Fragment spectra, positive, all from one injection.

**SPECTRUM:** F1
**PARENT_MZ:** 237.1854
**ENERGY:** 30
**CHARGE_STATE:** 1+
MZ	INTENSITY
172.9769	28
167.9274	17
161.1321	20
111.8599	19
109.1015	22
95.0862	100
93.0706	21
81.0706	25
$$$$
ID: Fragments with one fitting formula: 109.1015 C8H13+, 95.0862 C7H11+, 93.0706 C7H9+, 81.0706 C6H9+. Observed at 802 s.

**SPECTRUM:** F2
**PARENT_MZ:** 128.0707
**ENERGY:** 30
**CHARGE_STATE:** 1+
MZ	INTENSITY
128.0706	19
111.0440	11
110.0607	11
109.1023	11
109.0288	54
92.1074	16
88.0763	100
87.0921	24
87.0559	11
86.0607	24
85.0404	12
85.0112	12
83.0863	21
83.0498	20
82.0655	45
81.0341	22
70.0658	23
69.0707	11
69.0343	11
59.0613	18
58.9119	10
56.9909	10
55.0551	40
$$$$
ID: Fragments with one fitting formula: 88.0763 C4H10NO+, 87.0559 C3H7N2O+, 86.0607 C4H8NO+, 85.0404 C3H5N2O+, 83.0498 C5H7O+, 82.0655 C5H8N+, 81.0341 C5H5O+, 70.0658 C4H8N+, 69.0707 C5H9+, 69.0343 C4H5O+, 59.0613 C2H7N2+, 55.0551 C4H7+. Possible markers: 70.0658 (proline immonium). The spectrum may be mixed. Observed at 803 s.

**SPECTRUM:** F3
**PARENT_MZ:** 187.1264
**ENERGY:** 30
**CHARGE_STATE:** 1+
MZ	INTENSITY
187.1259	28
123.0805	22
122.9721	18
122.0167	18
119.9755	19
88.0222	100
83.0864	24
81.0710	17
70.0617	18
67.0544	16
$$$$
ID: Fragments with one fitting formula: 83.0864 C6H11+, 81.0710 C6H9+, 67.0544 C5H7+. The spectrum may be mixed. Observed at 804 s.

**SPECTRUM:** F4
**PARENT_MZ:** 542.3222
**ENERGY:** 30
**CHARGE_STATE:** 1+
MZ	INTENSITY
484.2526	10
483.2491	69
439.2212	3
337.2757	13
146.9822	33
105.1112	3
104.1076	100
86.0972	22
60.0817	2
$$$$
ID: Fragments with one fitting formula: 104.1076 C5H14NO+, 86.0972 C5H12N+. Possible markers: 104.1076 (choline), 86.0972 (leucine or isoleucine immonium). Observed at 806 s.

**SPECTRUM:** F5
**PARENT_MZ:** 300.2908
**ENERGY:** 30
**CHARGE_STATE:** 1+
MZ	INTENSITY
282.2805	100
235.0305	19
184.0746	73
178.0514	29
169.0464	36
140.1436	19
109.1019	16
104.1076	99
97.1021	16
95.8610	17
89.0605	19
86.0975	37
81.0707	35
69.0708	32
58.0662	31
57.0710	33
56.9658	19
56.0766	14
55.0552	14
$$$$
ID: Fragments with one fitting formula: 140.1436 C9H18N+, 104.1076 C5H14NO+, 97.1021 C7H13+, 89.0605 C4H9O2+, 86.0975 C5H12N+, 81.0707 C6H9+, 69.0708 C5H9+, 58.0662 C3H8N+, 57.0710 C4H9+, 55.0552 C4H7+. Possible markers: 104.1076 (choline), 89.0605 (polyethylene glycol unit). Observed at 806 s.

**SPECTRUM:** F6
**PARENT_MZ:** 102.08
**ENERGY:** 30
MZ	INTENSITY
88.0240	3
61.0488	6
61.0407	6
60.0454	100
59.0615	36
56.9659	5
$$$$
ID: Fragments with one fitting formula: 60.0454 C2H6NO+, 59.0615 C2H7N2+. Observed at 807 s.

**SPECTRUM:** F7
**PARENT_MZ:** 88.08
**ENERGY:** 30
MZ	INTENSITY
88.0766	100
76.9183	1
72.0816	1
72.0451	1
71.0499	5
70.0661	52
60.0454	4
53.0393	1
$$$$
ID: Unknown. Observed at 808 s.

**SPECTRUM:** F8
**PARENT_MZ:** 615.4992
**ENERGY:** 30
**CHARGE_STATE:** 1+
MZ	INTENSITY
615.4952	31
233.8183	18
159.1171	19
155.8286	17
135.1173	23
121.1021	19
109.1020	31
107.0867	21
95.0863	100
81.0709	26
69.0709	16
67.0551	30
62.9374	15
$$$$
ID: Fragments with one fitting formula: 159.1171 C12H15+, 135.1173 C10H15+, 121.1021 C9H13+, 109.1020 C8H13+, 107.0867 C8H11+, 95.0863 C7H11+, 81.0709 C6H9+, 69.0709 C5H9+, 67.0551 C5H7+. Observed at 810 s.

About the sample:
Organism or sample type: Zea mays
MS platform: Thermo Q Exactive Orbitrap
This injection: method: positive mode; treatment: control temperature (normal day / normal night); material: Maize kernel; time: 16 days after pollination; chromatography: Reversed phase; ACE Excel 2 C18-PFP (100 x 2.1mm, 2um)
Project: 2014 Biotron Experiment Metabolites
Repository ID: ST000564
